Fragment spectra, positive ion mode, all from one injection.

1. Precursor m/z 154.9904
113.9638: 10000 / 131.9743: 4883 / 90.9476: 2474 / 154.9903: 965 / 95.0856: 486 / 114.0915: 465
Reads as iron adduct ion (FeC4H7N2O+). Eluted at 372 s.

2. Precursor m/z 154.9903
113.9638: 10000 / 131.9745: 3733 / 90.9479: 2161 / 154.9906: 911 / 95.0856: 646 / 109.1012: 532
Reads as iron adduct ion (FeC4H7N2O+). Eluted at 360 s.

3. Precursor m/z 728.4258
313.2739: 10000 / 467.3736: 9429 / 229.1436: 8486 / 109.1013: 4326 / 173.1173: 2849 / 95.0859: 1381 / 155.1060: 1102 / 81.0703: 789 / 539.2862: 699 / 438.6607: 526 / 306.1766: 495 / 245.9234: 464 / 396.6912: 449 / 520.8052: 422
Tentatively the lipid SQDG 25:1;O (C34H62O13S, [M+NH4]+). Eluted at 361 s.

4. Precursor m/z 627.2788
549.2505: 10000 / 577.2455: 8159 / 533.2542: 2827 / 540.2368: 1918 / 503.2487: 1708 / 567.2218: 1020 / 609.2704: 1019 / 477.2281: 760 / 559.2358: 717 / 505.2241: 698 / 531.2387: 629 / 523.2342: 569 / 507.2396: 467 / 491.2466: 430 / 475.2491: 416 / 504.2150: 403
Tentative formulas, best first: C34H43O11+ (score 0.77, explains 94%). If right, neutral C34H42O11, [M+H]+. Assuming C34H43O11+: assigned ions: 609.2704 C34H41O10+, 577.2455 C33H37O9+, 567.2218 C31H35O10+, 549.2505 C32H37O8+, 533.2542 C32H37O7+, 477.2281 C29H33O6+. Mass differences fit H2O to 609.2704. Eluted at 359 s.

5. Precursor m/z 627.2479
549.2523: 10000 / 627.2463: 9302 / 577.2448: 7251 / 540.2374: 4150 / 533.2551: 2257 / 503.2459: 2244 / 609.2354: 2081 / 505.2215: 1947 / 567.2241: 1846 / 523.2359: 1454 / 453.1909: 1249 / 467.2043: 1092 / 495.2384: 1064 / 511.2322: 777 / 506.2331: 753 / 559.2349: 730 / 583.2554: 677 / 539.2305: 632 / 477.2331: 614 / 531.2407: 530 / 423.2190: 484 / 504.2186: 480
C34H35N4O8+; most likely C34H34N4O8 as [M+H]+. No structure assigned. Likely class: Tetrapyrroles and derivatives. This scan alone may not settle the call. Eluted at 357 s.

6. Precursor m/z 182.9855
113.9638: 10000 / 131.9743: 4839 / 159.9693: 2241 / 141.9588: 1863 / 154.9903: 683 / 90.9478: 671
Likely inorganic or metal-containing ion. Eluted at 360 s.

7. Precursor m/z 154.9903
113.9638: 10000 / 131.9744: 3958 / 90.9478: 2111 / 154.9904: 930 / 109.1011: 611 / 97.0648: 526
Reads as iron adduct ion (FeC4H7N2O+). Eluted at 355 s.

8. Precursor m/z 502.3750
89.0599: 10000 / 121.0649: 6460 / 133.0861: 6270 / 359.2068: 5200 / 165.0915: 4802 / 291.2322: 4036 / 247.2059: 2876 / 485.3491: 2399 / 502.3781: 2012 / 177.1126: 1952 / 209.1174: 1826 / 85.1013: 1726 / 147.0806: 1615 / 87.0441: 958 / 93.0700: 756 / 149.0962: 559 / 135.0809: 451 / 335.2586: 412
Tentatively CCCCCCCCCc1ccc(OCCOCCOCCOCCOCCOCCO)cc1 or a related isomer (C27H48O7, [M+NH4]+). Likely class: Benzene and substituted derivatives. Eluted at 339 s.
Ranked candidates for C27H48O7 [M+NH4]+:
CCCCCCC(C)(C)c1ccc(OCCOCCOCCOCCOCCOCCO)cc1: 21%
CCCCCCCCCc1ccc(OCCOCCOCCOCCOCCOCCO)cc1: 14%
something else: 65%

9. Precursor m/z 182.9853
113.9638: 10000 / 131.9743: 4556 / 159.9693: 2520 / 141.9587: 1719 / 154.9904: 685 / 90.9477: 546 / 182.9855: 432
Likely inorganic or metal-containing ion. Eluted at 354 s.

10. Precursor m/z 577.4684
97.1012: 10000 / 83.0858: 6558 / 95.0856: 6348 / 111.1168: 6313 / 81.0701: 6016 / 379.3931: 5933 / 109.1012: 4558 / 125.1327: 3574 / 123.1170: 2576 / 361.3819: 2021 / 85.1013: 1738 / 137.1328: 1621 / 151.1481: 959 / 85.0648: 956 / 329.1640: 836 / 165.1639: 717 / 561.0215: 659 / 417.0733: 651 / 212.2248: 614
Tentatively CC(O)CCCCCCCCCCCCCCCCCCCCCC(O)CCOC1OC(CO)C(O)C(O)C1O or a related isomer (C32H64O8, [M+H]+). Likely class: Fatty Acyls. Eluted at 375 s.
Ranked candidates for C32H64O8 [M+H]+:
CC(O)CCCCCCCCCCCCCCCCCCCCCC(O)CCOC1OC(CO)C(O)C(O)C1O: 66%
something else: 34%

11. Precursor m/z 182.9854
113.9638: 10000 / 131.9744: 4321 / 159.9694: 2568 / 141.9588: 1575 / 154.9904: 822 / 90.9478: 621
Likely inorganic or metal-containing ion. Eluted at 349 s.

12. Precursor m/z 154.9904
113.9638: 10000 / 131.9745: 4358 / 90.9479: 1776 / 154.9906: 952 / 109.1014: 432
Likely inorganic or metal-containing ion. Eluted at 342 s.

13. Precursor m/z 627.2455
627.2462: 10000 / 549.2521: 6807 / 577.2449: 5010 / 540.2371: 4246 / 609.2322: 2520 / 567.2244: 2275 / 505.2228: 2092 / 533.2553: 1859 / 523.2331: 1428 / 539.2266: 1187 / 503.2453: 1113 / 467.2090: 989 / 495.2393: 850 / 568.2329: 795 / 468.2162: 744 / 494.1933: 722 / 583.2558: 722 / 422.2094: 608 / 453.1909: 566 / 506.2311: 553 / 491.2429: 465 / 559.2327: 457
C34H35N4O8+; most likely C34H34N4O8 as [M+H]+. No structure assigned. Likely class: Tetrapyrroles and derivatives. This scan alone may not settle the call. Eluted at 357 s.

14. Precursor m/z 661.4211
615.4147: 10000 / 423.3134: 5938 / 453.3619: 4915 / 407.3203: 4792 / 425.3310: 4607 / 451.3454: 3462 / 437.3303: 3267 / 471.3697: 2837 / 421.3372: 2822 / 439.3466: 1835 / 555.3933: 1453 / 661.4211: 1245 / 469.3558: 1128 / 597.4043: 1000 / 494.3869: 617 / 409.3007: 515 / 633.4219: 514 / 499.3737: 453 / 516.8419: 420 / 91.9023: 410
Mass differences fit CH2O2 to 615.4147, CH2O2 + H2O to 597.4043. Eluted at 367 s.

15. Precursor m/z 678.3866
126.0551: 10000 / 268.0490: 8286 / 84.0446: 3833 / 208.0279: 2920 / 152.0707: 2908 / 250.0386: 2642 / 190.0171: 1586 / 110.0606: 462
By mass alone: 152.0707 C8H10NO2+, 126.0551 C6H8NO2+, 84.0446 C4H6NO+. Eluted at 341 s.

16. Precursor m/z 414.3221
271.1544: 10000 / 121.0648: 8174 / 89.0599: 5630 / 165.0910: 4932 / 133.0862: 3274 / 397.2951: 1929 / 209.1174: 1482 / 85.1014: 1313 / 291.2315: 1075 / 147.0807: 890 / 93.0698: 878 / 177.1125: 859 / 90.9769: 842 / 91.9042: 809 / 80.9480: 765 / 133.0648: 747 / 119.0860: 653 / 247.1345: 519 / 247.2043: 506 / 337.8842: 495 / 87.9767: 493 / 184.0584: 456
Fragment formulas: 397.2951 C23H41O5+, 271.1544 C14H23O5+, 209.1174 C12H17O3+, 165.0910 C10H13O2+, 121.0648 C8H9O+, 85.1014 C6H13+. C23H44NO5+; most likely C23H40O5 as [M+NH4]+. No structure assigned. Eluted at 340 s.
Ranked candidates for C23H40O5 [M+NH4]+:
CCCCCCC(C)(C)c1ccc(OCCOCCOCCOCCO)cc1: 30%
something else: 70%

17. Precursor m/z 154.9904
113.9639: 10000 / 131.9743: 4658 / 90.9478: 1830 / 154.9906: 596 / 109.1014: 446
Reads as iron adduct ion (FeC4H7N2O+). Eluted at 347 s.

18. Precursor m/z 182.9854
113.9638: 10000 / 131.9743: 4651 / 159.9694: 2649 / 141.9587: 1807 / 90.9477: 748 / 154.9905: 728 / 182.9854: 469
Likely inorganic or metal-containing ion. Eluted at 370 s.

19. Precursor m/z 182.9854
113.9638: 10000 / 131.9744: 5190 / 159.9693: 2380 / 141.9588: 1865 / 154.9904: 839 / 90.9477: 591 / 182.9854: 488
Likely inorganic or metal-containing ion. Eluted at 365 s.

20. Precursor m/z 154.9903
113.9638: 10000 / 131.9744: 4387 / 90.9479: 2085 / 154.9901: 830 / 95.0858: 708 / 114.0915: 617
Reads as iron adduct ion (FeC4H7N2O+). Eluted at 366 s.

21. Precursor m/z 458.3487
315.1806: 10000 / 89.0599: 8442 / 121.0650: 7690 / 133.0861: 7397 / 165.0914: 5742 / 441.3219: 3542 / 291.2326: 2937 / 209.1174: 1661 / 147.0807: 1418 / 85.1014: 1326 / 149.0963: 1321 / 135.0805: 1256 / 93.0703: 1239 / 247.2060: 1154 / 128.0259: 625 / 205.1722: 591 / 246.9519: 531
Tentatively CCCCCCCCCc1ccc(OCCOCCOCCOCCOCCO)cc1 or a related isomer (C25H44O6, [M+NH4]+). Likely class: Benzene and substituted derivatives. Eluted at 342 s.
Ranked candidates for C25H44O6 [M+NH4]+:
CCCCCCC(C)(C)c1ccc(OCCOCCOCCOCCOCCO)cc1: 28%
CCCCCCCCCc1ccc(OCCOCCOCCOCCOCCO)cc1: 14%
something else: 58%

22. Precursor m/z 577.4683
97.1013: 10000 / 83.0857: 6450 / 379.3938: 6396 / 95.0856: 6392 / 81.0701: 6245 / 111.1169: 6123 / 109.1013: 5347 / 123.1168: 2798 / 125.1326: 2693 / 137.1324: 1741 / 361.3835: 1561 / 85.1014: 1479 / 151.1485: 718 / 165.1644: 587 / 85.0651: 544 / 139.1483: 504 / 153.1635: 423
Tentatively CC(O)CCCCCCCCCCCCCCCCCCCCCC(O)CCOC1OC(CO)C(O)C(O)C1O or a related isomer (C32H64O8, [M+H]+). Likely class: Fatty Acyls. Eluted at 365 s.
Ranked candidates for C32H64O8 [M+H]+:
CC(O)CCCCCCCCCCCCCCCCCCCCCC(O)CCOC1OC(CO)C(O)C(O)C1O: 66%
something else: 34%

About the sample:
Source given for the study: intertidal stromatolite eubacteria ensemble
Instrument: Q Exactive
Preparation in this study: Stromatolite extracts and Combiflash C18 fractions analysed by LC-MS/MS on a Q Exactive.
Sample: setting: intertidal pool
Title: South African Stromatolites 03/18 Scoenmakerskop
